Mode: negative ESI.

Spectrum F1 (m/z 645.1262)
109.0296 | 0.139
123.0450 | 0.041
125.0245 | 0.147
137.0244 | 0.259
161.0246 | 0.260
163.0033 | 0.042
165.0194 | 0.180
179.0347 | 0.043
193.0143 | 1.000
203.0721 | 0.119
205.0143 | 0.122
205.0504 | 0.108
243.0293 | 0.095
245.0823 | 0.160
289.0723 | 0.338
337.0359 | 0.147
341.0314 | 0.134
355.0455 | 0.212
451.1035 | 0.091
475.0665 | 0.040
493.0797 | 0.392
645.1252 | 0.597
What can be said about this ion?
Ion formula probably C33H25O14-. Energy setting: 27.5.

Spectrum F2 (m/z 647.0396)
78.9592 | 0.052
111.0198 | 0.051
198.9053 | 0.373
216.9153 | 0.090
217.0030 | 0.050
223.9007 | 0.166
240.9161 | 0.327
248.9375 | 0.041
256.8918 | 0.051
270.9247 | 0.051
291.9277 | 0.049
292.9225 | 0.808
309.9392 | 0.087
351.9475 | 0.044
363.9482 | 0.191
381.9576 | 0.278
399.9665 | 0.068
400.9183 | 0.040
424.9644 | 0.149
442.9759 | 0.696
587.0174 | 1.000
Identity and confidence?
Reads as inorganic or metal-containing ion. Energy setting: 27.5.

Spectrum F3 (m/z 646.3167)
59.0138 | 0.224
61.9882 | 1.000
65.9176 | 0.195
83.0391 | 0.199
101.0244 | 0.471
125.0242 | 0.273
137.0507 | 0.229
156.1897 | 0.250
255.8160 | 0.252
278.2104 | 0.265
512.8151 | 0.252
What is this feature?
Candidate ion formulas, none certain: C41H44NO6- (53% of fragment height). Small ions: 125.0242 C6H5O3-, 101.0244 C4H5O3-, 59.0138 C2H3O2-. Energy setting: 27.5.

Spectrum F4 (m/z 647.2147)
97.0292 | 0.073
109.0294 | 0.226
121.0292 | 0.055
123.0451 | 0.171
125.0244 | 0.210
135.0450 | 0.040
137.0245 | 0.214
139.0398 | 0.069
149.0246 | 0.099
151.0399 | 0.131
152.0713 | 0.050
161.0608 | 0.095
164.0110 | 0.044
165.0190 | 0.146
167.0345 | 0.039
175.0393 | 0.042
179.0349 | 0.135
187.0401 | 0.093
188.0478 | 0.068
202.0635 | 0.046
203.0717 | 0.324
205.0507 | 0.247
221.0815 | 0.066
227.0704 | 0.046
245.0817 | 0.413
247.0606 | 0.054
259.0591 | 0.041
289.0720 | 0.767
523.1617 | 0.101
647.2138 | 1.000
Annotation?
Candidate ion formulas, none certain: C23H39N2O19- (100% of fragment height); C35H35O12- (100% of fragment height). Small ions: 125.0244 C6H5O3-, 123.0451 C7H7O2-, 109.0294 C6H5O2-. Energy setting: 27.5.

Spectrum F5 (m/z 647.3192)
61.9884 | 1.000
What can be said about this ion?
Candidate ion formulas, none certain: C33H47N2O11- (94% of fragment height). Energy setting: 27.5.

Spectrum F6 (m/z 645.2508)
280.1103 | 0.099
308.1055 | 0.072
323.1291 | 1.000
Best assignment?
Candidate ion formulas, none certain: C28H41N2O15- (81% of fragment height). Energy setting: 27.5.

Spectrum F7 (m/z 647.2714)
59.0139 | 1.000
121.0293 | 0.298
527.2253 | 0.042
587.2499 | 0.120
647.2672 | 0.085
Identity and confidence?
Ion formula probably C33H43O13-. Energy setting: 27.5.

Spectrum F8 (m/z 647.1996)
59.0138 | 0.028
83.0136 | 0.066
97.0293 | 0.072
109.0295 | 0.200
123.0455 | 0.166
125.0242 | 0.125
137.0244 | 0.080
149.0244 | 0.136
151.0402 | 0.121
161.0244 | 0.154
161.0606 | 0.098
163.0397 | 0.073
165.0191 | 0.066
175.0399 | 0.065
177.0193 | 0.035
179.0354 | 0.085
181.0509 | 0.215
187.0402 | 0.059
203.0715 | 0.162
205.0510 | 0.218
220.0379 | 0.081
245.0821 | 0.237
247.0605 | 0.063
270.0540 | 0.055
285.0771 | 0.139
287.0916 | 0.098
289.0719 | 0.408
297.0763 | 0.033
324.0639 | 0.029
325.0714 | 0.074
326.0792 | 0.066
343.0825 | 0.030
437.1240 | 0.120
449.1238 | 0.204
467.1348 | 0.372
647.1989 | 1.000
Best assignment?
Ion C31H35O15-, likely [M-H]- of C31H36O15; structure open. Energy setting: 27.5.

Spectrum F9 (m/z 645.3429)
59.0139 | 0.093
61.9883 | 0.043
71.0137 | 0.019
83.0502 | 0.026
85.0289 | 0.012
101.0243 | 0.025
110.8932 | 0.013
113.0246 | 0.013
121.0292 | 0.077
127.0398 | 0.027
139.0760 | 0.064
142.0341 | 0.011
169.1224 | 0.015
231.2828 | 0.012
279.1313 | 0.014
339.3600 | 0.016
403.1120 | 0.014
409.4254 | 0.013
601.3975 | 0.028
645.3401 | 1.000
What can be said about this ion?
Small ions: 127.0398 C6H7O3-, 121.0292 C7H5O2-, 59.0139 C2H3O2-. Energy setting: 27.5.

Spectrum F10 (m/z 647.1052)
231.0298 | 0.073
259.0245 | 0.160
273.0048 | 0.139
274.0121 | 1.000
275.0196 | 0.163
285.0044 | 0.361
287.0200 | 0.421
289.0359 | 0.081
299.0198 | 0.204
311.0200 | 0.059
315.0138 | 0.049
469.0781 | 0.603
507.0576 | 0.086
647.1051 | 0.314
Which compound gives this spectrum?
Ion formula probably C32H23O15-. Energy setting: 27.5.

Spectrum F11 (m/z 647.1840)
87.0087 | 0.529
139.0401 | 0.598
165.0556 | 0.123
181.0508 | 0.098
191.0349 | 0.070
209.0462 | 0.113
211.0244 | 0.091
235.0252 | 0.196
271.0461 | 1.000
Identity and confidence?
Candidate ion formulas, none certain: C27H35O18- (92% of fragment height). Small ions: 139.0401 C7H7O3-, 87.0087 C3H3O3-. Energy setting: 27.5.

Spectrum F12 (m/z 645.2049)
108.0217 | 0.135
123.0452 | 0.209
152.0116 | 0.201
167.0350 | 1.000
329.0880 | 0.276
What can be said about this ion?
Ion formula probably C28H37O17-. Energy setting: 27.5.

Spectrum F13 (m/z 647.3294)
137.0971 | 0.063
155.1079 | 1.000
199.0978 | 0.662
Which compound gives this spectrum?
Small ions: 155.1079 C9H15O2-, 137.0971 C9H13O-. Energy setting: 27.5.

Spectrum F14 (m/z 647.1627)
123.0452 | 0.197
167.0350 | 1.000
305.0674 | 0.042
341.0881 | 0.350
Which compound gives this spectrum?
Ion formula probably C30H31O16-. Energy setting: 27.5.

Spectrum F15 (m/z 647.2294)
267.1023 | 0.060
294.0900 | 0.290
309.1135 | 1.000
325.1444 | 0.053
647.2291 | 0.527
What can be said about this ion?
Ion formula probably C39H35O9-. Energy setting: 27.5.
Ranked candidates for C39H36O9 [M-H]-: CC(C)=CCc1c(O)ccc2cc(-c3cc(O)c(C4C=C(C)CC(c5ccc(O)cc5O)C4C(=O)c4ccc(O)cc4O)c(O)c3)oc12 (0.14); CC(C)=CCc1c(O)ccc2cc(-c3cc(O)c(C4C=C(C)CC(c5ccc(O)cc5O)C4C(=O)c4ccc(O)c(O)c4)c(O)c3)oc12 (0.04); none of these (0.82)

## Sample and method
Organism listed for the study: Taxus wallichiana var. chinensis
Acquired on: Q Exactive
Data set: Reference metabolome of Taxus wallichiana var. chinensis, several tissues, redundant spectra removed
